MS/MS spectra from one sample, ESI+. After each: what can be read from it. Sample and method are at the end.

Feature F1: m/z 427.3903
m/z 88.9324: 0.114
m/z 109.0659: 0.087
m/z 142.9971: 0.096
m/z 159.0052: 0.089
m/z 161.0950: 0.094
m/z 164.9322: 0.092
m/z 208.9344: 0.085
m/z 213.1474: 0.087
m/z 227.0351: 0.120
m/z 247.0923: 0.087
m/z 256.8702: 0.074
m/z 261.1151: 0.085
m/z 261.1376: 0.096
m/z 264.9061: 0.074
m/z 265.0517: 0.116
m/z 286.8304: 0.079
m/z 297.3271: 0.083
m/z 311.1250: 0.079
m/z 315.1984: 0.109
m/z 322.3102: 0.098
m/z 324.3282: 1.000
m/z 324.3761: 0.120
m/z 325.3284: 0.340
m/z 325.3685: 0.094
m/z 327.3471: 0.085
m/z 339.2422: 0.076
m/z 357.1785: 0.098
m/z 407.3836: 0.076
Tentative composition C25H51N2O3+. Retention 425 s.

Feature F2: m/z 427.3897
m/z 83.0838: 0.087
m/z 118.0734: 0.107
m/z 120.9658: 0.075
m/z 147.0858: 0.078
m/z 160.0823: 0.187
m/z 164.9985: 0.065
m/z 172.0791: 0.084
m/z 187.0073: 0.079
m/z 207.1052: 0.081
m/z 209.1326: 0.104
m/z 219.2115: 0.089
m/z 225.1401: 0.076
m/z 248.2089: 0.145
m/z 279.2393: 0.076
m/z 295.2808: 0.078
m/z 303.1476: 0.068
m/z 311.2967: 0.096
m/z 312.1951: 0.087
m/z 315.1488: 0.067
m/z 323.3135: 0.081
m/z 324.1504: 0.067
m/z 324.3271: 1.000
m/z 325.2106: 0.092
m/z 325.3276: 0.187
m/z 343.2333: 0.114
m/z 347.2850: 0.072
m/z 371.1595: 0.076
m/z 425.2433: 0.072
Tentative composition C25H51N2O3+. A better scan would help confirm this. Retention 438 s.
Peaks:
- m/z 324.3271 C21H42NO+ (C4H9NO2 lost)
- m/z 219.2115 C16H27+
Structure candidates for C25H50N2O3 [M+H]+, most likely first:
- carboxymethyl-dimethyl-[3-(octadecanoylamino)propyl]azanium, CCCCCCCCCCCCCCCCCC(=O)NCCC[N+](C)(C)CC(=O)[O-], p=0.24
- CC(C)CCCCCCCCCCCCCCC(=O)NCCC[N+](C)(C)CC(=O)[O-], p=0.03
- other, p=0.73

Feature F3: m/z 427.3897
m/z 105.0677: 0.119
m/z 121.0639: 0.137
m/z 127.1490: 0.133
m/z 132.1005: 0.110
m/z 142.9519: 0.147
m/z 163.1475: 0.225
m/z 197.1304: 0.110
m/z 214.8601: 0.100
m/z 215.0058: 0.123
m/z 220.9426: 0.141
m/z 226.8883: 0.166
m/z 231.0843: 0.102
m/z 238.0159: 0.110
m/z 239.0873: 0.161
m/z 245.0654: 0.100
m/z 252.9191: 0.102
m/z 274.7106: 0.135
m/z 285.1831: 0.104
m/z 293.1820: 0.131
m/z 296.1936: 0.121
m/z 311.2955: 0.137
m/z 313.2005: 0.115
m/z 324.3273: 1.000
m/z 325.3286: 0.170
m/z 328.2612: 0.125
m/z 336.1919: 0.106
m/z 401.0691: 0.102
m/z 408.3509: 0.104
Composition C25H51N2O3+; not identified further. A better scan would help confirm this. Much of the strong signal is not assigned to this ion. Retention 440 s.

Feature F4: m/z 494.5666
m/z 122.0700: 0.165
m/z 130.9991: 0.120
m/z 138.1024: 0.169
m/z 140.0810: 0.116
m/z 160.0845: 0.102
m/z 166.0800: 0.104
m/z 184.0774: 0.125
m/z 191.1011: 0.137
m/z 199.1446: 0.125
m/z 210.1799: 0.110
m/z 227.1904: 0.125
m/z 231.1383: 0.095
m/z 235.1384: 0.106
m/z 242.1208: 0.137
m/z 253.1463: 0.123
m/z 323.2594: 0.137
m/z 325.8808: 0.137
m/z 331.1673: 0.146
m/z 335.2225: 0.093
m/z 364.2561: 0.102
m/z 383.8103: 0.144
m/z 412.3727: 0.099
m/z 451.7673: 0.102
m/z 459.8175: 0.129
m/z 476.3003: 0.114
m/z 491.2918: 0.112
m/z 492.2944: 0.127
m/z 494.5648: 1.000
Tentative composition C34H72N+. A better scan would help confirm this. Much of the strong signal is not assigned to this ion. Retention 488 s.

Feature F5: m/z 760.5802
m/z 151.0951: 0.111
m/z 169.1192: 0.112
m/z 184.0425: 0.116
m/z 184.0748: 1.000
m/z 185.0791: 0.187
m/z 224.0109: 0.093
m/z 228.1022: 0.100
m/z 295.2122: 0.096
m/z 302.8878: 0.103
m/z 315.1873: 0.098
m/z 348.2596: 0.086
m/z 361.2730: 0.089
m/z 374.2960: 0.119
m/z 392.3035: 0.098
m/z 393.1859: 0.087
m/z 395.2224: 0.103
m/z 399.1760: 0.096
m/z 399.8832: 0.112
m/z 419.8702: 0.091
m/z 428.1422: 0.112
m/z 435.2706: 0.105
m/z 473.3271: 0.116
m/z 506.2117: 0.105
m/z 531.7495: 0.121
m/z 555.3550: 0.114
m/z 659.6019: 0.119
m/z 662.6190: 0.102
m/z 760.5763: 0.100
A weak lead: PC 34:1, C42H82NO8P, [M+H]+. A better scan would help confirm this. Retention 494 s.
Peaks:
- m/z 760.5763 C42H83NO8P+ precursor
- m/z 361.2730 C23H37O3+
- m/z 228.1022 C14H14NO2+
- m/z 224.0109 C9H7NO4P+
- m/z 184.0748 C12H10NO+
- m/z 151.0951 C6H15O4+

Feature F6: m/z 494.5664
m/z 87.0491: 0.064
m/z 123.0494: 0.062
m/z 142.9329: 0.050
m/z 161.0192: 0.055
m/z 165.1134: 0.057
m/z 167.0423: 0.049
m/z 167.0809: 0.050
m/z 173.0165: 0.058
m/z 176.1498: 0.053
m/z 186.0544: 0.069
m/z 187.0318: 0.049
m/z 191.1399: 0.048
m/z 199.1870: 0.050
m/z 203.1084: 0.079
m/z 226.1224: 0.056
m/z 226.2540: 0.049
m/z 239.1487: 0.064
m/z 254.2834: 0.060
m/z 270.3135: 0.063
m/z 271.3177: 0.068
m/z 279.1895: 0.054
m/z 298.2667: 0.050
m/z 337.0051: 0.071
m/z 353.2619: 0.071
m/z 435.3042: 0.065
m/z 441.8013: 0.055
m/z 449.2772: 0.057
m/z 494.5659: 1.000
Tentative composition C34H72N+. Retention 513 s.

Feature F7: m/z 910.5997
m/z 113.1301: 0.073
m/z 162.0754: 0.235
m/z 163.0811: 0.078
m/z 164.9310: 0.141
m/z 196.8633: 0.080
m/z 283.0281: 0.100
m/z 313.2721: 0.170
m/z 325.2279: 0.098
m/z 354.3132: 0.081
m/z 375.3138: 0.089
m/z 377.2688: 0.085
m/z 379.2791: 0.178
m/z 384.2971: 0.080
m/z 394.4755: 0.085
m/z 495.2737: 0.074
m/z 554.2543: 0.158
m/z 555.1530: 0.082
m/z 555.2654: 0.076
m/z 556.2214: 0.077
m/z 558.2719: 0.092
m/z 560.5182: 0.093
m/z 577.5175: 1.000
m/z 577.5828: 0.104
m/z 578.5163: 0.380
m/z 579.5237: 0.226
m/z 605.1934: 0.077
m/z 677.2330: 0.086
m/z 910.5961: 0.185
Tentative composition C46H89NO14P+. Retention 524 s.
Peaks:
- m/z 910.5961 C46H89NO14P+ precursor
- m/z 578.5163 C36H68NO4+
- m/z 577.5175 C37H69O4+
- m/z 560.5182 C33H71NO3P+
- m/z 554.2543 C20H45NO14P+
- m/z 377.2688 C23H37O4+
- m/z 354.3132 C25H40N+
- m/z 313.2721 C19H37O3+
- m/z 162.0754 C6H12NO4+
Structure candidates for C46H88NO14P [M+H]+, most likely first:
- CCCCCCC=CCCCCCCCCCC(=O)OCC(COP(=O)(O)OCC(CO)OC1OC(CO)C(O)C(O)C1N)OC(=O)CCCCCCCCCCCCCCC, p=0.19
- other, p=0.81

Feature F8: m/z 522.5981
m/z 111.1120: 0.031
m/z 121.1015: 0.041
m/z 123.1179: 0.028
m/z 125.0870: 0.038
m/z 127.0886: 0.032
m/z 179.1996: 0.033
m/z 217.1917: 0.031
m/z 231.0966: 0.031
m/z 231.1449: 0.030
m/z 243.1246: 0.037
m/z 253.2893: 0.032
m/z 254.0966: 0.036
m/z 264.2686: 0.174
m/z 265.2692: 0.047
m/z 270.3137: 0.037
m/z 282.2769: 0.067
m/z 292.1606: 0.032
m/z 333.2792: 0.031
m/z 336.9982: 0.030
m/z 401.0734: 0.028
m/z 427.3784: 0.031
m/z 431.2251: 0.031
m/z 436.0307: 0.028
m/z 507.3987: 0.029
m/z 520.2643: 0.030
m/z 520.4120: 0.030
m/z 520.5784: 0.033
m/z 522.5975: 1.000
Tentative composition C36H76N+. Retention 557 s.

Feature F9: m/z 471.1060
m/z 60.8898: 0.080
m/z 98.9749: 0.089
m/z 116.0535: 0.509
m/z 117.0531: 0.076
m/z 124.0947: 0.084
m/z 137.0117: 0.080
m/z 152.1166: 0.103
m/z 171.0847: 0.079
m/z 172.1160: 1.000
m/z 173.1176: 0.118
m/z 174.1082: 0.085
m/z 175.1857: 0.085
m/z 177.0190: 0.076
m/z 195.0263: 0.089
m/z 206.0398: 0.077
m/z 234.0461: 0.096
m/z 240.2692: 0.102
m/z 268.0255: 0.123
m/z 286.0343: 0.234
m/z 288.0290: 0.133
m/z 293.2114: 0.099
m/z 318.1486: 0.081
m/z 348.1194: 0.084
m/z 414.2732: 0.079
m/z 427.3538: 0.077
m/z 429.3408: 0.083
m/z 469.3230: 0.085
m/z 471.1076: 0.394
Precursor loses C8H13NO5 to 268.0255. Formula candidates: C19H23N2O10S+, score 0.08. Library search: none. Retention 576 s.

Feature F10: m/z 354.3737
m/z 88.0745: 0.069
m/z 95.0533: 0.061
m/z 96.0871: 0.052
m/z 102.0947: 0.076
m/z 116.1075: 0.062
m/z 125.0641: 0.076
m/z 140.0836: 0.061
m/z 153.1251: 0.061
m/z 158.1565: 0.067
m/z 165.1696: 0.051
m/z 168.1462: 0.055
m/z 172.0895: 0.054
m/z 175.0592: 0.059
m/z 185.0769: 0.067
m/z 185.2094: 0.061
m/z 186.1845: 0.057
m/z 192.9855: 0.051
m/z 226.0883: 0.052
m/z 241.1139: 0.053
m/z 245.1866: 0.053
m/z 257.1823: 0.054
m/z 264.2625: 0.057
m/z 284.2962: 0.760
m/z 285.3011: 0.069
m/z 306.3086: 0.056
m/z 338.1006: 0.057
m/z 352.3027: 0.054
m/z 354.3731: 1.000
C23H48NO+; most likely C23H47NO as [M+H]+. No structure assigned. Likely class: Fatty Acyls. Retention 627 s.
Peaks:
- m/z 354.3731 C23H48NO+ precursor
- m/z 284.2962 C18H38NO+ (C5H10 lost)
- m/z 186.1845 C11H24NO+ (C12H24 lost)
- m/z 116.1075 C6H14NO+
- m/z 88.0745 C4H10NO+
Structure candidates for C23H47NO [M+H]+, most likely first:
- amylamine-C18:0, CCCCCCCCCCCCCCCCCC(=O)NCCCCC, p=0.07
- N-(3-methylbutyl)octadecanamide, CCCCCCCCCCCCCCCCCC(=O)NCCC(C)C, p=0.07
- other, p=0.86

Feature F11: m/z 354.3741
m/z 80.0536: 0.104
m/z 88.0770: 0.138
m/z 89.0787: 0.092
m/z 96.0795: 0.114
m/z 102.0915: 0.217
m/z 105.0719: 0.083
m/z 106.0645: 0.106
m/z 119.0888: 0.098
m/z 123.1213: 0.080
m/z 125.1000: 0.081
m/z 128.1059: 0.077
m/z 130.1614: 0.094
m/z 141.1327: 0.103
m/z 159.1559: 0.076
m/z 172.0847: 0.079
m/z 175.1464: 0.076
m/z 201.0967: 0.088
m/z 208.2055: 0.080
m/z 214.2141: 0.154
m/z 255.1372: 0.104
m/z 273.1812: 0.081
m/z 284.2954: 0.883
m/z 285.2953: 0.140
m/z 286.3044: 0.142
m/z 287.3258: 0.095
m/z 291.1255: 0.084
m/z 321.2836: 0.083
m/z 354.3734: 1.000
C23H48NO+; most likely C23H47NO as [M+H]+. No structure assigned. Retention 630 s.

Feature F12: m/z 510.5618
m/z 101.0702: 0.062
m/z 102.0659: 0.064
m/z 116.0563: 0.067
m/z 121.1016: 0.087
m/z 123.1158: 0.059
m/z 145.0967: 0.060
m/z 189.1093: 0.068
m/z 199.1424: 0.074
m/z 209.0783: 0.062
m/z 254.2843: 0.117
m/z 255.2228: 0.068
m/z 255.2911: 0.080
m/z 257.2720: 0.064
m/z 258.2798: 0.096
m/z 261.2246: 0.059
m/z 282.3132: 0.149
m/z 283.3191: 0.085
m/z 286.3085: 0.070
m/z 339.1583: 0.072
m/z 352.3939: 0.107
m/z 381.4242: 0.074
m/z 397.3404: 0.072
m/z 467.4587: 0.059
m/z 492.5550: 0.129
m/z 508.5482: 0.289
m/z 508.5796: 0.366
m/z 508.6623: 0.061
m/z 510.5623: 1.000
Composition C34H72NO+; not identified further. A better scan would help confirm this. Retention 636 s.

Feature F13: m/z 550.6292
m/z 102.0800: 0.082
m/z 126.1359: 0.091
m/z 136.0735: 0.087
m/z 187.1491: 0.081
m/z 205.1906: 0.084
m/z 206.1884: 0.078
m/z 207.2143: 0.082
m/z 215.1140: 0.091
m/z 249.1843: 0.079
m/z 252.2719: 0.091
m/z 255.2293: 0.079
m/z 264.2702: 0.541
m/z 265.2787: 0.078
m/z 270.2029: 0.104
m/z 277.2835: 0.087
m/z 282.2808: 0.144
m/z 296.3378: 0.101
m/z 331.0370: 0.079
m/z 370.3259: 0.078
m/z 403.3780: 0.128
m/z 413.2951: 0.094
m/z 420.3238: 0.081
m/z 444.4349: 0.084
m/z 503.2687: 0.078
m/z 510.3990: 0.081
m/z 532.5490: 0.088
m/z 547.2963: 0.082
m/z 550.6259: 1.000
Tentative composition C38H80N+. Retention 668 s.

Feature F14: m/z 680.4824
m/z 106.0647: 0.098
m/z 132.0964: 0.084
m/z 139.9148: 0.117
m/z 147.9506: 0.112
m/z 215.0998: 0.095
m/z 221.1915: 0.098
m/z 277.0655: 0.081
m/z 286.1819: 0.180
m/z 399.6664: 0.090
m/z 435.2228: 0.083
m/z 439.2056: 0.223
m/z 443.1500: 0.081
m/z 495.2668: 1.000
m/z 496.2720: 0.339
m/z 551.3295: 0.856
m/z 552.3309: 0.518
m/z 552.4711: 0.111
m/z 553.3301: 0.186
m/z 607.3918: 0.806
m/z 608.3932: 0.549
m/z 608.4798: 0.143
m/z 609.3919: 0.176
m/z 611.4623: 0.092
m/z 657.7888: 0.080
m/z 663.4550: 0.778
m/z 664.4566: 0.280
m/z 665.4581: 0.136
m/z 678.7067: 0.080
Likely Tris(2,4-di-tert-butylphenyl)phosphate, CC(C)(C)c1ccc(OP(=O)(Oc2ccc(C(C)(C)C)cc2C(C)(C)C)Oc2ccc(C(C)(C)C)cc2C(C)(C)C)c(C(C)(C)C)c1 or a close isomer (C42H63O4P, [M+NH4]+). Likely class: Organic phosphoric acids and derivatives. Retention 709 s.
Peaks:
- m/z 663.4550 C42H64O4P+ (NH3 lost)
- m/z 609.3919 C37H56NO4P+•
- m/z 608.3932 C38H57O4P+•
- m/z 607.3918 C38H56O4P+ (C4H11N lost)
- m/z 553.3301 C33H48NO4P+•
- m/z 551.3295 C34H48O4P+ (C8H19N lost)
- m/z 495.2668 C30H40O4P+ (C12H27N lost)
- m/z 439.2056 C26H32O4P+
Structure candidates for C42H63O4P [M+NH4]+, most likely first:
- Tris(2,4-di-tert-butylphenyl)phosphate, CC(C)(C)c1ccc(OP(=O)(Oc2ccc(C(C)(C)C)cc2C(C)(C)C)Oc2ccc(C(C)(C)C)cc2C(C)(C)C)c(C(C)(C)C)c1, p=0.44
- other, p=0.56

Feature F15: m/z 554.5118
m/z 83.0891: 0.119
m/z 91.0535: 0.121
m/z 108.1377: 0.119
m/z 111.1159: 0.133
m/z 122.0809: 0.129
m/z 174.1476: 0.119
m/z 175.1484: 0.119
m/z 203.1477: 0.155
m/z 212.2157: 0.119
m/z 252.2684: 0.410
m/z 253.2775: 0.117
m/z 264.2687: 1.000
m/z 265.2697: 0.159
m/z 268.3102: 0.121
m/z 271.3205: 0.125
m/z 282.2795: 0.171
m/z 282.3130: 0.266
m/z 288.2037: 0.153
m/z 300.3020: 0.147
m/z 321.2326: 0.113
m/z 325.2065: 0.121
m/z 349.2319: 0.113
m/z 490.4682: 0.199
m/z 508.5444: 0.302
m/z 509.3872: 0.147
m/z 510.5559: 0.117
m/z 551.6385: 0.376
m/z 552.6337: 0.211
Composition C34H68NO4+; not identified further. A better scan would help confirm this. Retention 741 s.

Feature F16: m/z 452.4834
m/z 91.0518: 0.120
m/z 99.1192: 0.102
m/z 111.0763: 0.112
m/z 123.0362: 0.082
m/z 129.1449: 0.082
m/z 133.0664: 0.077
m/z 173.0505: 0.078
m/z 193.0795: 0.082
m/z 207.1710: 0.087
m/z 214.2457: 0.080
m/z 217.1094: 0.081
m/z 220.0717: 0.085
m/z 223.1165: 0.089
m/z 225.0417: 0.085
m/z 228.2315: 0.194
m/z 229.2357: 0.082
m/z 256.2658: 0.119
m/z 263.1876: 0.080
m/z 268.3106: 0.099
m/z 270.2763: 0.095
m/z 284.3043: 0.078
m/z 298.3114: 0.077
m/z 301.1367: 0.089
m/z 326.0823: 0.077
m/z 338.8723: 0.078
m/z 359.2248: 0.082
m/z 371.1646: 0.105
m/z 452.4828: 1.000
Tentative composition C30H62NO+. Retention 743 s.

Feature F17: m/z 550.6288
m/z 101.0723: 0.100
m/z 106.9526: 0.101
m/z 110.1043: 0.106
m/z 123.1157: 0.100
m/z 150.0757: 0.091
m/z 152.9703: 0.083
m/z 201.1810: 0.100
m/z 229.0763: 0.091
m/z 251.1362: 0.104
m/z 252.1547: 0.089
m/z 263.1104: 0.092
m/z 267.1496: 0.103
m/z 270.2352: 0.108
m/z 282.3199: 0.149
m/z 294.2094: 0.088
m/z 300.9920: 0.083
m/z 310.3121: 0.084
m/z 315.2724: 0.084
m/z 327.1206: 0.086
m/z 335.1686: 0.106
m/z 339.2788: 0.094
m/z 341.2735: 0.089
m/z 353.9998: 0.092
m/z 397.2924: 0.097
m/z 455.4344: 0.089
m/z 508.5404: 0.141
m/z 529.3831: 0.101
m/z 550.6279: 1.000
Tentative composition C38H80N+. Retention 771 s.

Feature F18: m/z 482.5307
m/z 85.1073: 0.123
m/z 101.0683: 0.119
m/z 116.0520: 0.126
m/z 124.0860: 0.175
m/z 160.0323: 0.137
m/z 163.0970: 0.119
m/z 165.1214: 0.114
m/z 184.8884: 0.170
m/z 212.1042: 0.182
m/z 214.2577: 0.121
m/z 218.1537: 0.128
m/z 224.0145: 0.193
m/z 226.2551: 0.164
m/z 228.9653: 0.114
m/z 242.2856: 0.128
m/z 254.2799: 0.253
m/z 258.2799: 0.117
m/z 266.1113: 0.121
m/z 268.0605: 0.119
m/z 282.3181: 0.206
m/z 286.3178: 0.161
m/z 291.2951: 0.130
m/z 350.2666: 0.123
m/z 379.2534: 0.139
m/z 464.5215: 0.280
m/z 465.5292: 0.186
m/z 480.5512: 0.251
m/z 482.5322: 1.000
Tentative composition C32H68NO+. A better scan would help confirm this. Much of the strong signal is not assigned to this ion. Retention 788 s.

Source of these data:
Source: Pseudomonas aeruginosa
MS platform: maXis
Study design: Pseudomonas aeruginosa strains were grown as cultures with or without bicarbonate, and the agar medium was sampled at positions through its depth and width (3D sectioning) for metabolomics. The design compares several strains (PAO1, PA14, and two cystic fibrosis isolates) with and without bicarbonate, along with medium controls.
Sample: strain: PAO1; treatment: no bicarbonate (control)
Project: Bicarbonate and Pseudomonas 3D
Repository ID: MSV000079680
